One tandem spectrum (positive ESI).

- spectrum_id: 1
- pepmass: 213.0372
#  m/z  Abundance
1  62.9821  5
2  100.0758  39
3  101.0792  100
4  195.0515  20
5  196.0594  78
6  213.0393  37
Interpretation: The ion is C7H10NaO6+. This scan alone may not settle the call. The spectrum may be mixed. Elutes at 456 s. Collision energy 30.

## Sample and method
Species: Arabidopsis thaliana
MS platform: Thermo Q Exactive HF hybrid Orbitrap
Method: HILIC amide, positive mode
Material: plant tissue
Dataset: Arabidopsis Nit1 knockout metabolomics
